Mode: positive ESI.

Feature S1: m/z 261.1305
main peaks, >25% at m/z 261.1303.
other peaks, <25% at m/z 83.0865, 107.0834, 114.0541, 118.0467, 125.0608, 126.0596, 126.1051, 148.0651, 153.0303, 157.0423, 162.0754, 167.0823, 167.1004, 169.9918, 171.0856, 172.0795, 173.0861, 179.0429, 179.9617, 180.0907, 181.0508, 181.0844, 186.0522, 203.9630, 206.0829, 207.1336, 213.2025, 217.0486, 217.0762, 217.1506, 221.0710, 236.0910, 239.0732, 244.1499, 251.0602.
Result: Best ion formula, uncertain: C10H22NaO6+. This ion alone may not settle the call. RT 50 s.

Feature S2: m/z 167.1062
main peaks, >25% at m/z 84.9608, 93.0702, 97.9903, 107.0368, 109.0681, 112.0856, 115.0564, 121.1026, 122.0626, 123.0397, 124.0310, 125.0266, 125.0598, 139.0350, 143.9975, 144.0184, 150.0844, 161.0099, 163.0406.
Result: Best ion formula, uncertain: C10H15O2+. This scan alone may not settle the call. RT 37 s.

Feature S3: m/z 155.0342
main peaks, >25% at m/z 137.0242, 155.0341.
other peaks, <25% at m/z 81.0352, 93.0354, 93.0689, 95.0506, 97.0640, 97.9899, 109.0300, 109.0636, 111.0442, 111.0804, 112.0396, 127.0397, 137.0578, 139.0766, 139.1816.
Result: Ion C7H7O4+, likely [M+H]+ of C7H6O4; structure open. RT 35 s.

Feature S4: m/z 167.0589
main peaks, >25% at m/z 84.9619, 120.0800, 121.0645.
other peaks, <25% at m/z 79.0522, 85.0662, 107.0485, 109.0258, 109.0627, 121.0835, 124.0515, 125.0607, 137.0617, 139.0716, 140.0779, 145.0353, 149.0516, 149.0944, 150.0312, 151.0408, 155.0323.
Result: Precursor loses NH3 to 150.0312, HNCO to 124.0515. Small ions: 121.0645 C8H9O+, 107.0485 C7H7O+. RT 33 s.

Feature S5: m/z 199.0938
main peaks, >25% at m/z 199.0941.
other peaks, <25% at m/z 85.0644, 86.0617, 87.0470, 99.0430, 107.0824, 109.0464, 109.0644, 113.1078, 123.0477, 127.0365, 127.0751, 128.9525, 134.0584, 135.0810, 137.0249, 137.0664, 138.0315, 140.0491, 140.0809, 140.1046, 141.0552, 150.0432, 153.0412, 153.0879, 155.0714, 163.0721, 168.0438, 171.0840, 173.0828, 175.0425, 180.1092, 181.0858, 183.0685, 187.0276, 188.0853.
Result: Best ion formula, uncertain: C8H16NaO4+. This scan alone may not settle the call. RT 40 s.

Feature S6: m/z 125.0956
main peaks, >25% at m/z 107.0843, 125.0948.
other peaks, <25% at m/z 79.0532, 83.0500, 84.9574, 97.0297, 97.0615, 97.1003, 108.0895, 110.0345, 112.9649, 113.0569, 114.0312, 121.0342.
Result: Composition C8H13O+; not identified further. This scan alone may not settle the call. RT 46 s.

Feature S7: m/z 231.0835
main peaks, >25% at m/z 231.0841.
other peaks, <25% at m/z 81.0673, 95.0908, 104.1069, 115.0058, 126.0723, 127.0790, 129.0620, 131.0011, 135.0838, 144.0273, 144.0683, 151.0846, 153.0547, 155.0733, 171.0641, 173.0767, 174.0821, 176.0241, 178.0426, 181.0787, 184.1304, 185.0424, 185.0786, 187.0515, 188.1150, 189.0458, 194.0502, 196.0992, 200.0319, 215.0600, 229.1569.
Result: Best ion formula, uncertain: C8H16NaO6+. This spectrum alone may not be enough to confirm it. RT 31 s.

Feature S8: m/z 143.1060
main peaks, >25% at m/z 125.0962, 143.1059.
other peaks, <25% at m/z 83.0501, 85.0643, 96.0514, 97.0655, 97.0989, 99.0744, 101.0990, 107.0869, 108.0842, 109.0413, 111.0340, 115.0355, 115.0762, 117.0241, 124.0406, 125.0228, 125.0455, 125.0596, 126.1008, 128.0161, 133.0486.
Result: Ion C8H15O2+, likely [M+H]+ of C8H14O2; structure open. This scan alone may not settle the call. Estimated probability 0.89. RT 45 s.
Ranked candidates for C8H14O2 [M+H]+: gamma-Octanolactone, CCCCC1CCC(=O)O1 (8%) | 3,6-Octanedione, CCC(=O)CCC(=O)CC (3%) | 6-methylheptane-2,5-dione, CC(=O)CCC(=O)C(C)C (3%) | 3-methylheptane-2,6-dione, CC(=O)CCC(C)C(C)=O (3%) | 2,5-Octanedione, CCCC(=O)CCC(C)=O (3%) | other (80%)
Fragment ions: 85.0643 C5H9O+ (C3H6O lost) | 125.0962 C8H13O+ (H2O lost) | 143.1059 C8H15O2+ precursor

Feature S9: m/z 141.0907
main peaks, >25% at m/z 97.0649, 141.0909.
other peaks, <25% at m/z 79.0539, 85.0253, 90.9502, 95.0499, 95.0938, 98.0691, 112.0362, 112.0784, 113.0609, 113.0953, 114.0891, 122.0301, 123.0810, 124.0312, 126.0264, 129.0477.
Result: Composition C8H13O2+; not identified further. This scan alone may not settle the call. Estimated probability 0.97. RT 33 s.
Fragment ions: 97.0649 C6H9O+ (C2H4O lost) | 141.0909 C8H13O2+ precursor

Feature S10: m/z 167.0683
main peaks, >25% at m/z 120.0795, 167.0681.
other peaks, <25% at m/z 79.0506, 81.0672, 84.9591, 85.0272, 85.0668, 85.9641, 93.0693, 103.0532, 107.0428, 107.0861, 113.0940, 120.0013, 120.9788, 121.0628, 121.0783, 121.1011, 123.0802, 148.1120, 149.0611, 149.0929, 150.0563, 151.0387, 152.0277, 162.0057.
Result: Small ions: 123.0802 C8H11O+, 103.0532 C8H7+, 93.0693 C7H9+. RT 31 s.

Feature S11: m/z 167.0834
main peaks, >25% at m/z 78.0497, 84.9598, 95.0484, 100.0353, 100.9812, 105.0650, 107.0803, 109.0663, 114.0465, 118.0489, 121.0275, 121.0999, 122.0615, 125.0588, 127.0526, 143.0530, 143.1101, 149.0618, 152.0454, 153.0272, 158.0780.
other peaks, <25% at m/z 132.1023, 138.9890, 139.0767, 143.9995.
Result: Precursor loses CH3NO to 122.0615. Small ions: 105.0650 C3H9N2O2+. RT 47 s.

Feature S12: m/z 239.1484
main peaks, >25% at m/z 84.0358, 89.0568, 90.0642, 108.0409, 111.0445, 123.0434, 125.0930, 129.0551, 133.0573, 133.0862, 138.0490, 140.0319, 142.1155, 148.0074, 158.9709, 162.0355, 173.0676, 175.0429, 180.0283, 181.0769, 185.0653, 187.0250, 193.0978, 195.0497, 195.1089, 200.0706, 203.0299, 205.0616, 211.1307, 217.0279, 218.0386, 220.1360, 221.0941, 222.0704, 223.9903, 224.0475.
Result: Composition C10H23O6+; not identified further. This scan alone may not settle the call. RT 37 s.

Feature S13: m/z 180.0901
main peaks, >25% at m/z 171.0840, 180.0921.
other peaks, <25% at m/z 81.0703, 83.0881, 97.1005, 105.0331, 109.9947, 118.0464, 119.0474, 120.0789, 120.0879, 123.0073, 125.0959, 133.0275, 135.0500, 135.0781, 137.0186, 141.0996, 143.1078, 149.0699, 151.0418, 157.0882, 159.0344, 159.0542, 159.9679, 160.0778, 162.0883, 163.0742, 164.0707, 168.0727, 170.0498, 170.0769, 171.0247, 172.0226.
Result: Unassigned. RT 47 s.

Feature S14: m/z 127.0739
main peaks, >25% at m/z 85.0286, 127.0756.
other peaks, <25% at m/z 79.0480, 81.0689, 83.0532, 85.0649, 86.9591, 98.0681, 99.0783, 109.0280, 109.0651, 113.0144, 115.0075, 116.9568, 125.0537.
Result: Precursor loses CO to 99.0783, CH2O2 to 81.0689. Small ions: 85.0649 C5H9O+, 85.0286 C4H5O2+, 81.0689 C6H9+. RT 34 s.

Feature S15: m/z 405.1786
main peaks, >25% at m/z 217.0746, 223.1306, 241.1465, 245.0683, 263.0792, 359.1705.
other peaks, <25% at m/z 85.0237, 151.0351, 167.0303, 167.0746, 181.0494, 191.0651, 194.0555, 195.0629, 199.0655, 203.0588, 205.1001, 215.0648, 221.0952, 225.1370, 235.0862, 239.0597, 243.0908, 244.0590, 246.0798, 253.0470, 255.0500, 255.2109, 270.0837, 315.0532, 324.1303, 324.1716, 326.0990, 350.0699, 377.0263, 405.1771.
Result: Best ion formula, uncertain: C24H25N2O4+. This scan alone may not settle the call. RT 52 s.

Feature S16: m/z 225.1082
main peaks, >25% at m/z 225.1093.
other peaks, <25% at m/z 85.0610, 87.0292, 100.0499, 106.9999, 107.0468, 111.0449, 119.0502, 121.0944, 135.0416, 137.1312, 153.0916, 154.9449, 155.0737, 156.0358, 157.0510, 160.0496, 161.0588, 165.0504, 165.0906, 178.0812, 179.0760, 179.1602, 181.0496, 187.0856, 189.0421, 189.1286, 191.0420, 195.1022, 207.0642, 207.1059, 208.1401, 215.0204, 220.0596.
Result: Small ions: 100.0499 C3H6N3O+. RT 40 s.
